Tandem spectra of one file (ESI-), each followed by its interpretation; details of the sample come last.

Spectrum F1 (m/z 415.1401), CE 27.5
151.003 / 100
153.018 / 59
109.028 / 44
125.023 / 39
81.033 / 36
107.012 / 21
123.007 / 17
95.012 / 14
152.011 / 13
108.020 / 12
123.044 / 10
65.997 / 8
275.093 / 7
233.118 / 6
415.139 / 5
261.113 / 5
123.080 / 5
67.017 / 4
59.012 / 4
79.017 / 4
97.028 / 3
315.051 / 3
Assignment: Fragments with one fitting formula: 108.020 C4H2N3O-. Ranked ion formulas (unconfirmed): C15H23N6O6S- (score 0.21, explains 97%). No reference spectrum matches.

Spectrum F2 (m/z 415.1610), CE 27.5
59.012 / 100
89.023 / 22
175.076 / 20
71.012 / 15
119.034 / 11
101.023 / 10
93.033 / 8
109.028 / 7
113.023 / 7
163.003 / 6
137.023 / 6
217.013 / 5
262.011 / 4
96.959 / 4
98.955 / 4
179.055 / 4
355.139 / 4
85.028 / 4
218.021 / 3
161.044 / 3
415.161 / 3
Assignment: Ion formula C19H27O10-; adduct and structure open.

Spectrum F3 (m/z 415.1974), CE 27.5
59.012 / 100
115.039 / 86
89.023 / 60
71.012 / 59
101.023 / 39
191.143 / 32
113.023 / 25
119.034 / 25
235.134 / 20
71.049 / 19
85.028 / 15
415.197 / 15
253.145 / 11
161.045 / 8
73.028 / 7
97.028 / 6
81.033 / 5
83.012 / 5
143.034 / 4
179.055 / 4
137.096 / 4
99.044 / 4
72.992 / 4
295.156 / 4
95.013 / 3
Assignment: Precursor loses C6H10O5 to 253.145, C6H12O6 to 235.134. No confident formula. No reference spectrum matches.

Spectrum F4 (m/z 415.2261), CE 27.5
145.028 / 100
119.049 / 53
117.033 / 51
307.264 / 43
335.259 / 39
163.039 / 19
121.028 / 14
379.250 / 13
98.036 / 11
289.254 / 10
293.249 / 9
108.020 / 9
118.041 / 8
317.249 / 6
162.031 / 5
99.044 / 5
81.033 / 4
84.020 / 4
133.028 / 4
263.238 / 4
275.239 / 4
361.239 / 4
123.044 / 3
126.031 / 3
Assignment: Precursor loses HCl to 379.250, HPO3 to 335.259. Fragments with one fitting formula: 118.041 C6H4N3-, 108.020 C4H2N3O-, 98.036 C3H4N3O-. No confident formula. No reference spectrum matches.

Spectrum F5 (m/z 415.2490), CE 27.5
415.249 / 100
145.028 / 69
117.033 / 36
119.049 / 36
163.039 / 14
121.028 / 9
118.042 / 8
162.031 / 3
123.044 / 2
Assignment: Likely formula C25H36O5 ([M-H]-, ion C25H35O5-).

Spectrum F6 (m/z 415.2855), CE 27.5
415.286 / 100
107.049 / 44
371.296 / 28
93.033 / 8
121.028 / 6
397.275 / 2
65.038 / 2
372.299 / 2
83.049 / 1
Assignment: Likely formula C26H40O4 ([M-H]-, ion C26H39O4-).

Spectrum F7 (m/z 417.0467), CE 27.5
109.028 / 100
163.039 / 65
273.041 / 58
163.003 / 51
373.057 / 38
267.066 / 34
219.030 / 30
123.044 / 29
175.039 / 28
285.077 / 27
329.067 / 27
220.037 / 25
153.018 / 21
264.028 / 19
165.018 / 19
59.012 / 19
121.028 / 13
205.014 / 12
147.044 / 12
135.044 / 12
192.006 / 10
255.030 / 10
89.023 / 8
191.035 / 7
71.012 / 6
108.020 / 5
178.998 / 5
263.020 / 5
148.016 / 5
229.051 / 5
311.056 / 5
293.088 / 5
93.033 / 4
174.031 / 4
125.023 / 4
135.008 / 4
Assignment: Precursor loses CO2 to 373.057. Fragments with one fitting formula: 108.020 C4H2N3O-. No confident formula. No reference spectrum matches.

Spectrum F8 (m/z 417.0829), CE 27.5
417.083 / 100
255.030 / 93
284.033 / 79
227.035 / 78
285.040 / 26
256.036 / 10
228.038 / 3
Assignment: Likely Juglanin, O=c1c(OC2OC(CO)C(O)C2O)c(-c2ccc(O)cc2)oc2cc(O)cc(O)c12 or a close isomer (C20H18O10, [M-H]-). Class: Flavonoids.
Peak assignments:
- 227.035 C13H7O4-
- 284.033 C15H8O6-•
- 285.040 C15H9O6-
- 417.083 precursor
Candidates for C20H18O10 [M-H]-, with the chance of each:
- Juglanin, O=c1c(OC2OC(CO)C(O)C2O)c(-c2ccc(O)cc2)oc2cc(O)cc(O)c12, p=20%
- Kaempferol-3-O-arabinoside, O=c1c(OC2OCC(O)C(O)C2O)c(-c2ccc(O)cc2)oc2cc(O)cc(O)c12, p=14%
- none of these, p=66%

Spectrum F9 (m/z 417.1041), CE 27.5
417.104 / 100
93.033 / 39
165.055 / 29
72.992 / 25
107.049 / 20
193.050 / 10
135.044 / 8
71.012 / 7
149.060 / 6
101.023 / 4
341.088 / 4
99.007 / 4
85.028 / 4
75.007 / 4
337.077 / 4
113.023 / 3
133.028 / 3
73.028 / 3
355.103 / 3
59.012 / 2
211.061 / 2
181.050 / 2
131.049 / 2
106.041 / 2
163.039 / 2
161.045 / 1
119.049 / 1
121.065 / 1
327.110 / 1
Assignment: Likely formula C17H22O12 ([M-H]-, ion C17H21O12-).

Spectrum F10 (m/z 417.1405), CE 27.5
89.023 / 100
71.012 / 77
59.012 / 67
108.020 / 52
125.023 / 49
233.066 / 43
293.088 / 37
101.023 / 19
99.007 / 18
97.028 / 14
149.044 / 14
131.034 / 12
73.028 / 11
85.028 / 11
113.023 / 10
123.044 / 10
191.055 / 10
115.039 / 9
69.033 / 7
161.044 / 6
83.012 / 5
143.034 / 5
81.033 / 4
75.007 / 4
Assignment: Ranked ion formulas (unconfirmed): C20H22FN4O3S- (score 0.88, explains 100%). The first would be C20H23FN4O3S as [M-H]-. Assuming C20H22FN4O3S-: main product ions: 233.066 C10H14FO3S-, 191.055 C8H12FO2S-, 161.044 C7H10FOS-, 149.044 C6H10FOS-, 143.034 C7H8FS-, 131.034 C6H8FS-, 108.020 C4H2N3O-. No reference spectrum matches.

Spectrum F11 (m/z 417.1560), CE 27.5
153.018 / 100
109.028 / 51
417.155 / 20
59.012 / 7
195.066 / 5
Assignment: No confident formula. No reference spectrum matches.

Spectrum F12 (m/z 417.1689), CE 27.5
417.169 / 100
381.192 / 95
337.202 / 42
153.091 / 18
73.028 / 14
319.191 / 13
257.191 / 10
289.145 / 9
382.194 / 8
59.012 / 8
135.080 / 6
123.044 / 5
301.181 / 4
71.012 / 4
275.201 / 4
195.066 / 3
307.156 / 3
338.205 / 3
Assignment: Tentative composition C20H30ClO7-.
Peak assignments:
- 257.191 C18H25O-
- 289.145 C17H21O4-
- 301.181 C19H25O3-
- 319.191 C19H27O4- (loss of CH3ClO3)
- 337.202 C19H29O5- (loss of CHClO2)
- 381.192 C20H29O7- (loss of HCl)
- 417.169 precursor

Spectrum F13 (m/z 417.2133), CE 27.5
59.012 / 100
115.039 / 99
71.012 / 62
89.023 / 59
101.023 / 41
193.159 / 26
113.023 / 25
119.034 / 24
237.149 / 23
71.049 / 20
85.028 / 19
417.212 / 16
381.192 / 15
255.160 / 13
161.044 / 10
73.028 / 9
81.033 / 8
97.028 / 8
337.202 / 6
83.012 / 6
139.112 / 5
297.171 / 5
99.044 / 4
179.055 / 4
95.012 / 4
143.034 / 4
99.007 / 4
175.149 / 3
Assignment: Precursor loses 2 H2O to 381.192, C6H10O5 to 255.160, C6H12O6 to 237.149. No confident formula. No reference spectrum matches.

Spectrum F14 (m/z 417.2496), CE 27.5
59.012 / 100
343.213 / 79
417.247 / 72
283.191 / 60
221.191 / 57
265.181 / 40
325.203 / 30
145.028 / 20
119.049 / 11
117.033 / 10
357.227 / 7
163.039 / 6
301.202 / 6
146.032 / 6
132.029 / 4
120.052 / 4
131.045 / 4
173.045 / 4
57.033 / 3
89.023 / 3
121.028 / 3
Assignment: Ion formula C21H37O8-; adduct and structure open.
Peak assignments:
- 221.191 C15H25O-
- 265.181 C16H25O3-
- 283.191 C16H27O4-
- 301.202 C16H29O5-
- 325.203 C18H29O5- (loss of C3H8O3)
- 343.213 C18H31O6- (loss of C3H6O2)
- 357.227 C19H33O6- (loss of C2H4O2)
- 417.247 precursor

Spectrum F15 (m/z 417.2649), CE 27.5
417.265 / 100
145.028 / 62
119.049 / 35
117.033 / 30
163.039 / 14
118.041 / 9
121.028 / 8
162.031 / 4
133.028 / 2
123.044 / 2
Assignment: Fragments with one fitting formula: 118.041 C6H4N3-. Ranked ion formulas (unconfirmed): C18H37N6O3S- (score 0.09, explains 100%). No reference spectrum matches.

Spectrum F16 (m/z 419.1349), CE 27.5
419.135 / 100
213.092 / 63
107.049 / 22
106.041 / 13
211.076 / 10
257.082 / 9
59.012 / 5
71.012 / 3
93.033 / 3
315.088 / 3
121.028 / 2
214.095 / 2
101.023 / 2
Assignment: Precursor loses C6H10O5 to 257.082. Fragments with one fitting formula: 106.041 C5H4N3-. No confident formula. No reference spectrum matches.

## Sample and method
Species named by the depositors: Ginkgo biloba
Mass spectrometer: Q Exactive
Study: Reference metabolome of Ginkgo biloba, several tissues, redundant spectra removed
